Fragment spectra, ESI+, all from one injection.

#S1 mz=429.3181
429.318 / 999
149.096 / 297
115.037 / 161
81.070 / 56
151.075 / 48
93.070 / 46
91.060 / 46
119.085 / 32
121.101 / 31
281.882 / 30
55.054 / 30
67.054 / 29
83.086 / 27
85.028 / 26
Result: Tentative composition C22H46NaO6+. A better scan would help confirm this. Retention 483 s.
Assigned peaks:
- 429.318 C22H46NaO6+ precursor
- 151.075 C9H11O2+
- 149.096 C10H13O+
- 119.085 C9H11+
- 115.037 C3H8NaO3+
- 93.070 C7H9+
- 85.028 C4H5O2+
- 83.086 C6H11+
- 81.070 C6H9+
- 67.054 C5H7+
- 55.054 C4H7+

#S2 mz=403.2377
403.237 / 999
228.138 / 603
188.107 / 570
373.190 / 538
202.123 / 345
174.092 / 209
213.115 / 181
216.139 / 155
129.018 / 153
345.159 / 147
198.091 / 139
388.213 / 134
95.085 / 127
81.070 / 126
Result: The ion at 202.123 would be the monomer if this is a proton-bound dimer. Candidate ion formulas, none certain: C26H31N2O2+ (score 0.85, explains 92%). Top candidate: [M+H]+ of C26H30N2O2. Under C26H31N2O2+: main product ions: 373.190 C24H25N2O2+, 345.159 C22H21N2O2+, 228.138 C15H18NO+, 216.139 C14H18NO+, 202.123 C13H16NO+, 198.091 C13H12NO+, 188.107 C12H14NO+, 174.092 C11H12NO+, 95.085 C7H11+, 81.070 C6H9+. Retention 487 s.

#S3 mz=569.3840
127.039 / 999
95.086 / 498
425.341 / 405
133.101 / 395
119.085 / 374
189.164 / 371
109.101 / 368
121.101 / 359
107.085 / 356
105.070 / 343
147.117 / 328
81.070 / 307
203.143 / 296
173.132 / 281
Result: Tentative composition C35H53O6+. Retention 479 s.
Assigned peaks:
- 425.341 C29H45O2+ (C6H8O4 lost)
- 203.143 C14H19O+
- 189.164 C14H21+
- 173.132 C13H17+
- 147.117 C11H15+
- 133.101 C10H13+
- 127.039 C6H7O3+
- 119.085 C9H11+
- 109.101 C8H13+
- 107.085 C8H11+
- 105.070 C8H9+
- 95.086 C7H11+
- 81.070 C6H9+

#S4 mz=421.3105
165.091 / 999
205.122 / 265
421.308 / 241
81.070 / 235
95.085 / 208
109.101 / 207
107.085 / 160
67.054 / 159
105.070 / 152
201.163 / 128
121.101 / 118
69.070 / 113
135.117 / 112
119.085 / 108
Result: Tentative composition C29H41O2+. Retention 485 s.
Possible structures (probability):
- 19% CC(C)=CCCC(C)=CC=CC(C)=CC=CC1(C)CCc2c(C)c(O)c(C)c(C)c2O1 as [M+H]+
- 5% COc1cc(C)c(OC)c(CC=C(C)CC(O)C=C(C)CCC=C(C)C(O)CC=C(C)C)c1 as [M+H-2H2O]+ (in silico)
- 3% CC(=CCCC(C)=CCCC1(C)CCc2c(C)c(O)c(C)c(C)c2O1)CCC=C(CO)CO as [M+H-2H2O]+
- 73% something else
Assigned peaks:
- 421.308 C29H41O2+ precursor
- 205.122 C13H17O2+
- 201.163 C15H21+
- 165.091 C10H13O2+
- 135.117 C10H15+
- 119.085 C9H11+
- 109.101 C8H13+
- 107.085 C8H11+
- 105.070 C8H9+
- 95.085 C7H11+
- 81.070 C6H9+
- 69.070 C5H9+
- 67.054 C5H7+

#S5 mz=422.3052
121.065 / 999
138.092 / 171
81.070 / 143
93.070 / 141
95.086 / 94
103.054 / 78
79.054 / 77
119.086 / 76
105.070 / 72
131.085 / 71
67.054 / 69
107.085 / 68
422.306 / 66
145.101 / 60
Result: C28H40NO2+; most likely C28H39NO2 as [M+H]+. No structure assigned. Retention 479 s.
Assigned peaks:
- 422.306 C28H40NO2+ precursor
- 145.101 C11H13+
- 138.092 C8H12NO+
- 131.085 C10H11+
- 121.065 C8H9O+
- 119.086 C9H11+
- 107.085 C8H11+
- 105.070 C8H9+
- 103.054 C8H7+
- 95.086 C7H11+
- 93.070 C7H9+
- 81.070 C6H9+
- 79.054 C6H7+
- 67.054 C5H7+

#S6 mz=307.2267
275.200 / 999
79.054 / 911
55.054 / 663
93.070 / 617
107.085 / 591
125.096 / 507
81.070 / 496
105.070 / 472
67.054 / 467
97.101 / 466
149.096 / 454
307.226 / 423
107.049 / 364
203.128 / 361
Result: A weak lead: FA 18:4;O methyl ester, C19H30O3, [M+H]+. Retention 488 s.
Assigned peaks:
- 307.226 C19H31O3+ precursor
- 275.200 C18H27O2+ (CH4O lost)
- 149.096 C10H13O+ (C9H18O2 lost)
- 125.096 C8H13O+ (C11H18O2 lost)
- 107.085 C8H11+
- 107.049 C7H7O+
- 105.070 C8H9+
- 97.101 C7H13+
- 93.070 C7H9+
- 81.070 C6H9+
- 79.054 C6H7+
- 67.054 C5H7+
- 55.054 C4H7+

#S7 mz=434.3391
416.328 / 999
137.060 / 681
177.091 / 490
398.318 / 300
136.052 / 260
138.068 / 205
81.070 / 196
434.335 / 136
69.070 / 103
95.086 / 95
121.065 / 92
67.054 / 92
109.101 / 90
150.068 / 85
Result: Candidate ion formulas, none certain: C23H49NO4P+ (score 0.58, explains 100%); C25H44N3O3+ (score 0.08, explains 93%). Top candidate: [M+H]+ of C23H48NO4P. Under C23H49NO4P+: peaks explained: 416.328 C23H47NO3P+, 121.065 C8H9O+, 109.101 C8H13+, 95.086 C7H11+, 81.070 C6H9+, 69.070 C5H9+, 67.054 C5H7+. Neutral losses: H2O to 416.328, 2 H2O to 398.318. Retention 483 s.

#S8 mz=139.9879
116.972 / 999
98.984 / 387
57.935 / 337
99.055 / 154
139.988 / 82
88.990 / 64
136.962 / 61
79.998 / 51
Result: Likely inorganic or metal-containing ion. A better scan would help confirm this. Retention 490 s.

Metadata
Source: Mus musculus
Mass spectrometer: Q Exactive
Study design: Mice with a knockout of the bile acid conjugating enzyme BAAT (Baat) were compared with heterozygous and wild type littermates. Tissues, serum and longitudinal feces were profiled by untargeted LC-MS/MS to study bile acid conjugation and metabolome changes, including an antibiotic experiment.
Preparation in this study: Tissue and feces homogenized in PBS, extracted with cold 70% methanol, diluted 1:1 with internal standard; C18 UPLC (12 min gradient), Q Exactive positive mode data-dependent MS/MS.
Genotype: heterozygous Baat knockout
Material: feces
Extract: 70% methanol
Project: BAAT knockout mouse metabolome
